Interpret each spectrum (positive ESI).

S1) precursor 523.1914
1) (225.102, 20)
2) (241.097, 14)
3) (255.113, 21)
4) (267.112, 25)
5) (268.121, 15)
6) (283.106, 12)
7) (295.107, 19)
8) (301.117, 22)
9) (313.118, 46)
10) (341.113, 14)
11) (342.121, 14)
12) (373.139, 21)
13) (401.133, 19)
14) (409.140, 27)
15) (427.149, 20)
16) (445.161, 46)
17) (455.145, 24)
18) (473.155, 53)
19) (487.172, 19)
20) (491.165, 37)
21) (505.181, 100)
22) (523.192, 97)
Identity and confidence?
Ranked ion formulas (unconfirmed): C24H31N2O11+ (score 0.83, explains 100%). Losses from the precursor: H2O to 505.181, CH4O to 491.165, 2 H2O to 487.172. Energy setting: 27.5.

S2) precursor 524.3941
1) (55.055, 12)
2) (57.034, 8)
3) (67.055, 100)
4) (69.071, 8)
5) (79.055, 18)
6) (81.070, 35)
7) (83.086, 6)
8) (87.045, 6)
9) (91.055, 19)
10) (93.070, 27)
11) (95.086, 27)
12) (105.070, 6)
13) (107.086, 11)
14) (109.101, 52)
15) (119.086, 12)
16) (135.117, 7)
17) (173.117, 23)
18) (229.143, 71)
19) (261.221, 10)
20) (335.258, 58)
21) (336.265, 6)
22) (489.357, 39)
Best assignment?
Fragments: 229.143 C12H21O4+, 67.055 C5H7+. Tentative composition C30H54NO6+. Energy setting: 27.5.

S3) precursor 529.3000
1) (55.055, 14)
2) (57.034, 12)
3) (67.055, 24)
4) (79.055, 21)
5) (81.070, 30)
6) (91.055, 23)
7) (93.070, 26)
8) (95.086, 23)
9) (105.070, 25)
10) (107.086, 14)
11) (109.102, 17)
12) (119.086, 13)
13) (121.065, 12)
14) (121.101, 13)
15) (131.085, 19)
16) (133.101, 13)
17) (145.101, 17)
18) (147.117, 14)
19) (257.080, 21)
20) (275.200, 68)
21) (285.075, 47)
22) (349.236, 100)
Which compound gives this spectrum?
Fragments: 349.236 C21H33O4+, 285.075 C16H13O5+, 275.200 C18H27O2+. Likely formula C27H44O10 ([M+H]+, ion C27H45O10+). Energy setting: 27.5.

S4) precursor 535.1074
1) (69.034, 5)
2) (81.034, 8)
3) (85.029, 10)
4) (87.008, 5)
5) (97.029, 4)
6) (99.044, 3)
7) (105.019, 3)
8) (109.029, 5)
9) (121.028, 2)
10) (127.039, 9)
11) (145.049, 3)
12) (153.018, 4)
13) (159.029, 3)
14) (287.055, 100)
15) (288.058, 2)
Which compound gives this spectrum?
Likely UNII-Y21Y84KXUM, O=C(O)CC(=O)OCC1OC(Oc2c(-c3ccc(O)cc3)oc3cc(O)cc(O)c3c2=O)C(O)C(O)C1O or a close isomer (C24H22O14, [M+H]+). Likely class: Flavonoids. Energy setting: 27.5.
Ranked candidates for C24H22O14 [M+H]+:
UNII-Y21Y84KXUM, O=C(O)CC(=O)OCC1OC(Oc2c(-c3ccc(O)cc3)oc3cc(O)cc(O)c3c2=O)C(O)C(O)C1O, p=75%
none of these, p=25%

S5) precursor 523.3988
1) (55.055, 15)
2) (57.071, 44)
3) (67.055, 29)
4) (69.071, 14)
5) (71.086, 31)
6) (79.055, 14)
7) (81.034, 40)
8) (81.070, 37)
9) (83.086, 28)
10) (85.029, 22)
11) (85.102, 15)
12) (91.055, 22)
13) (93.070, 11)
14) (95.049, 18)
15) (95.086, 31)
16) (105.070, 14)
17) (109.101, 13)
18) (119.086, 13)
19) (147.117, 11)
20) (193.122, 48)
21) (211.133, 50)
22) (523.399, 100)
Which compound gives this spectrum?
Peaks explained: 211.133 C12H19O3+, 193.122 C12H17O2+. Tentative composition C31H55O6+. Energy setting: 27.5.

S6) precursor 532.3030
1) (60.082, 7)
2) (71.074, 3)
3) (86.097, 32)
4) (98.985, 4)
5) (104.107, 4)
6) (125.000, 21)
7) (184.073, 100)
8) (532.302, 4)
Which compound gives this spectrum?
Tentatively the lipid PC 18:3 (C26H46NO8P, [M+H]+). Energy setting: 27.5.

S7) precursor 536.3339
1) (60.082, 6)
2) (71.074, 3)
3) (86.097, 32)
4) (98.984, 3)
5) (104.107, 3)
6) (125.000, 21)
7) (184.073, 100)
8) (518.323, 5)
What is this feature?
Likely formula C26H50NO8P ([M+H]+, ion C26H51NO8P+). Likely class: Glycerophospholipids. Energy setting: 27.5.

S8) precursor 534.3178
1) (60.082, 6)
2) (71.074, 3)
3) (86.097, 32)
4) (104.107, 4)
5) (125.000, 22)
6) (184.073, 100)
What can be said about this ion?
Probably PC 18:2, C26H48NO8P, as [M+H]+. Energy setting: 27.5.

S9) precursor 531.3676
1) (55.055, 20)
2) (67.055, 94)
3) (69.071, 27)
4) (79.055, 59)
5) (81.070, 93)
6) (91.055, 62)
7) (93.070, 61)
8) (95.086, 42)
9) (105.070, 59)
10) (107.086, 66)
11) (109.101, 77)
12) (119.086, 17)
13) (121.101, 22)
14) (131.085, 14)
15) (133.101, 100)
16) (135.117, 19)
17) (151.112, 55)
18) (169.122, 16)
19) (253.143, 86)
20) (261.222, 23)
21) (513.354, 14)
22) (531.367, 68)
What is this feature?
Main product ions: 253.143 C14H21O4+, 133.101 C10H13+, 81.070 C6H9+, 67.055 C5H7+. Likely formula C32H50O6 ([M+H]+, ion C32H51O6+). Energy setting: 27.5.

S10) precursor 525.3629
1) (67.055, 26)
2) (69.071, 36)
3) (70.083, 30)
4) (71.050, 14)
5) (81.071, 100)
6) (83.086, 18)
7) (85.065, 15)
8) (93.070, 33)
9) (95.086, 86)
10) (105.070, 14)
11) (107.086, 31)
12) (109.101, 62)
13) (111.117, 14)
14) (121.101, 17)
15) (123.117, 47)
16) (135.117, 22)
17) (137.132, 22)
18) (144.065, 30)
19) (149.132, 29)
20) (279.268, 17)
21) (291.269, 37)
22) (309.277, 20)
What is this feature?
By mass alone: 123.117 C9H15+, 109.101 C8H13+, 107.086 C8H11+, 95.086 C7H11+, 93.070 C7H9+. Energy setting: 27.5.

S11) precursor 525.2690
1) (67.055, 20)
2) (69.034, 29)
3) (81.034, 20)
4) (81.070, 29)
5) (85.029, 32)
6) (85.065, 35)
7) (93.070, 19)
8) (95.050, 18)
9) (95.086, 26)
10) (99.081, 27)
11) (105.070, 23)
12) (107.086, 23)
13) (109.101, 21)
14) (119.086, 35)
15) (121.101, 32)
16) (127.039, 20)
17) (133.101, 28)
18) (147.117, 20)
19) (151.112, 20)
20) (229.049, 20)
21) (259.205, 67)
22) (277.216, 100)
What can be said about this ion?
Main product ions: 277.216 C18H29O2+, 259.205 C18H27O+, 119.086 C9H11+. Tentative composition C27H41O10+. Energy setting: 27.5.

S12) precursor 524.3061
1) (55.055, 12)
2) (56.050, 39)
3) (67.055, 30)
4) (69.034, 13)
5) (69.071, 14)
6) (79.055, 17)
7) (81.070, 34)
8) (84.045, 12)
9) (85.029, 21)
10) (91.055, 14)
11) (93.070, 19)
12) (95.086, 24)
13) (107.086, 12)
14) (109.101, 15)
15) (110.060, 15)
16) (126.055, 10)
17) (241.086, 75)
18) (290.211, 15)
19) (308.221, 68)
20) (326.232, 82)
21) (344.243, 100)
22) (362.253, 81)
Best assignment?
Tentatively O=C(CCCCCCCC(O)C1NC(CO)C(O)C1O)CCCCOC1OC(CO)C(O)C(O)C1O or a related isomer (C24H45NO11, [M+H]+). Likely class: Fatty Acyls. Energy setting: 27.5.
Ranked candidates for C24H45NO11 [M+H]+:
O=C(CCCCCCCC(O)C1NC(CO)C(O)C1O)CCCCOC1OC(CO)C(O)C(O)C1O, p=16%
O=C(CCCCCCCCC(O)C1NC(CO)C(O)C1O)CCCOC1OC(CO)C(O)C(O)C1O, p=8%
O=C(CCCCO)CCCCCCCC(O)C1NC(CO)C(O)C1OC1OC(CO)C(O)C(O)C1O (in silico), p=3%
none of these, p=73%

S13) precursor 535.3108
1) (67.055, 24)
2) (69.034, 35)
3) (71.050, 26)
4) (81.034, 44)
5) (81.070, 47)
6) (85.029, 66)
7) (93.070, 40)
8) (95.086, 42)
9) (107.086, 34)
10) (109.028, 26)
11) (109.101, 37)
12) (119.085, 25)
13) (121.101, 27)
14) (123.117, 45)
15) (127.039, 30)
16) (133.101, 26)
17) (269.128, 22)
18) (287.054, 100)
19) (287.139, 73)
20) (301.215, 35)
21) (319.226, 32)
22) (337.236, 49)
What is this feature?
By mass alone: 123.117 C9H15+, 95.086 C7H11+, 85.029 C4H5O2+, 81.070 C6H9+, 81.034 C5H5O+. Energy setting: 27.5.

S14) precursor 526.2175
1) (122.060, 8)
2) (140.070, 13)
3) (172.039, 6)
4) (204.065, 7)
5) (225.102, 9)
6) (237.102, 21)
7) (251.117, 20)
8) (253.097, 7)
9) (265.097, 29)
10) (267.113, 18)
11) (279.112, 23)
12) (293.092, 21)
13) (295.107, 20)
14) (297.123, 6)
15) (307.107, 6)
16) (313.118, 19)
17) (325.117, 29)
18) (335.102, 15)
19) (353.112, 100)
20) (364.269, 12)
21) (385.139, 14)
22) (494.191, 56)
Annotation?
Ranked ion formulas (unconfirmed): C27H32N3O8+ (score 0.27, explains 96%). Losses from the precursor: CH4O to 494.191. By mass alone: 140.070 C7H10NO2+, 122.060 C7H8NO+. Energy setting: 27.5.

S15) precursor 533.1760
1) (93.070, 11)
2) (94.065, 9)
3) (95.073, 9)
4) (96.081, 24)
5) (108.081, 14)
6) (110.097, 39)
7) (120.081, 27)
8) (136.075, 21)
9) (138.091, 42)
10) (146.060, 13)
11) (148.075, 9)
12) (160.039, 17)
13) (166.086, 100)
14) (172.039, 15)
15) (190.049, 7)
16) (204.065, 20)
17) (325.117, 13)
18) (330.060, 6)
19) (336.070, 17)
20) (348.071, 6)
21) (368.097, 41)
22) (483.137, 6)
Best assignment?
Ranked ion formulas (unconfirmed): C25H29N2O11+ (score 0.46, explains 100%). By mass alone: 138.091 C8H12NO+, 136.075 C8H10NO+, 120.081 C8H10N+, 110.097 C7H12N+, 96.081 C6H10N+. Energy setting: 27.5.

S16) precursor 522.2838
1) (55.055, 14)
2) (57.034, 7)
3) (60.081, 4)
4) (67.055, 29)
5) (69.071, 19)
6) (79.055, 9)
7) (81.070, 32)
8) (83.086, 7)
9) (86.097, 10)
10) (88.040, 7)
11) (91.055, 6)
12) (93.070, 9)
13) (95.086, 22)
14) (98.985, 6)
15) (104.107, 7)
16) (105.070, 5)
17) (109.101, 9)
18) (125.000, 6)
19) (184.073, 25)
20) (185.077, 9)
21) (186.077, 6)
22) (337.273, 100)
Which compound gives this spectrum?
Fragments: 337.273 C21H37O3+, 81.070 C6H9+, 67.055 C5H7+. Tentatively the lipid LPS 18:2 (C24H44NO9P, [M+H]+). Energy setting: 27.5.

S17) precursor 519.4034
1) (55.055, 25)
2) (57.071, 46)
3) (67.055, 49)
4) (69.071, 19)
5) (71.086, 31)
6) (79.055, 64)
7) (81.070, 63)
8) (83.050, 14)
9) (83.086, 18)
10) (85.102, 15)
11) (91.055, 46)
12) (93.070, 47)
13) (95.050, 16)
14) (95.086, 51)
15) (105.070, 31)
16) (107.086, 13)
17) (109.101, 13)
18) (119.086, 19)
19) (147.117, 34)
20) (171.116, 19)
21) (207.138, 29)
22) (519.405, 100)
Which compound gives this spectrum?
Fragment formulas: 95.086 C7H11+, 81.070 C6H9+, 79.055 C6H7+. Tentative composition C32H55O5+. Energy setting: 27.5.

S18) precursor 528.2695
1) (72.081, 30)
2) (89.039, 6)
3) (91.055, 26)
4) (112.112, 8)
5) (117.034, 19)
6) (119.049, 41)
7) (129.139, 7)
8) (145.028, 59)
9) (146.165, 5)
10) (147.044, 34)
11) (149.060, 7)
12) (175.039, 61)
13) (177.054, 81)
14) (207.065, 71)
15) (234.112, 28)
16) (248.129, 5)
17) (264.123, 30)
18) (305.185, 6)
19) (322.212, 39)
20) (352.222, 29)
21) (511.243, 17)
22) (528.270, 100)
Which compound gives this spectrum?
Fragment formulas: 322.212 C17H28N3O3+, 207.065 C11H11O4+, 177.054 C10H9O3+, 175.039 C10H7O3+, 145.028 C9H5O2+, 119.049 C8H7O+. Likely formula C28H37N3O7 ([M+H]+, ion C28H38N3O7+). Energy setting: 27.5.
Ranked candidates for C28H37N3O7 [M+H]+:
COc1cc(C=CC(=O)NCCCCNCCCNC(=O)C=Cc2cc(OC)c(O)c(OC)c2)ccc1O, p=4%
COc1cc(C=CC(=O)NCCCN(CCCCN)C(=O)C=Cc2cc(OC)c(O)c(OC)c2)ccc1O, p=4%
COc1cc(C=CC(=O)NCCCNCCCCNC(=O)C=Cc2cc(OC)c(O)c(OC)c2)ccc1O, p=3%
none of these, p=89%

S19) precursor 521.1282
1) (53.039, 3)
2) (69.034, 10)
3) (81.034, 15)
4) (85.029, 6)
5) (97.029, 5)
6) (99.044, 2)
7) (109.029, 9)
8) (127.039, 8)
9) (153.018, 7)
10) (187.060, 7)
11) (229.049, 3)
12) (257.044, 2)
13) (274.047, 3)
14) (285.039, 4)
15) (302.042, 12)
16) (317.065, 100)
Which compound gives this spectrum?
Likely formula C24H24O13 ([M+H]+, ion C24H25O13+). Likely class: Flavonoids. Energy setting: 27.5.
Ranked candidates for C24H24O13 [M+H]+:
isorhamnetin 3-(6''-acetylgalactoside), COc1cc(-c2oc3cc(O)cc(O)c3c(=O)c2OC2OC(COC(C)=O)C(O)C(O)C2O)ccc1O, p=15%
none of these, p=85%

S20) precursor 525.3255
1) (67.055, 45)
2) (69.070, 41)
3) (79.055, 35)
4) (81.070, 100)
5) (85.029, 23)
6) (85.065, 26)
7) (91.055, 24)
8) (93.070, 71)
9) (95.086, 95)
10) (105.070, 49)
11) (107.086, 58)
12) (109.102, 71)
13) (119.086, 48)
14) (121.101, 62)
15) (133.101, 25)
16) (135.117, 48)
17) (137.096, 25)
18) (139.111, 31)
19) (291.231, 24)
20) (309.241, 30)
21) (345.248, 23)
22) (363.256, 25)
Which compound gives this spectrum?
By mass alone: 121.101 C9H13+, 109.102 C8H13+, 95.086 C7H11+, 93.070 C7H9+, 81.070 C6H9+. Energy setting: 27.5.

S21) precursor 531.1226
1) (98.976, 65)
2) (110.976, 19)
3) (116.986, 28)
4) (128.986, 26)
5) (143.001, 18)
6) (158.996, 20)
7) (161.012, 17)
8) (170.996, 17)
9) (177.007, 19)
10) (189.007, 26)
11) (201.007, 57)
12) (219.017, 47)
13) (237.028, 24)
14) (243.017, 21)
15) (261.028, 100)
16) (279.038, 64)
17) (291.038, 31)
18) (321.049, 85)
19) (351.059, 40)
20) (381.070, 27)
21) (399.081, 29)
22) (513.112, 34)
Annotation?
Ranked ion formulas (unconfirmed): C15H33O16P2+ (score 0.40, explains 100%). Losses from the precursor: H2O to 513.112, C5H8O4 to 399.081, C6H12O6 to 351.059. Energy setting: 27.5.

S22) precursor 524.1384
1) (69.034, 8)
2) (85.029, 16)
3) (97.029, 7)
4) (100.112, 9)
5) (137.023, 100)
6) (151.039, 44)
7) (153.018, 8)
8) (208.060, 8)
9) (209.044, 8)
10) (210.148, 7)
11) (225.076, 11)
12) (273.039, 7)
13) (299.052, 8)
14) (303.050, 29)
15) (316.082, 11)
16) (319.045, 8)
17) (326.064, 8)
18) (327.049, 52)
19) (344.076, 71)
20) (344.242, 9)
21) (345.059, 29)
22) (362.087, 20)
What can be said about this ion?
Tentative composition C23H26NO13+. Energy setting: 27.5.

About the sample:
Organism listed for the study: Dioscorea bulbifera
MS platform: Q Exactive
Data set: Reference metabolome of Dioscorea bulbifera, several tissues, redundant spectra removed
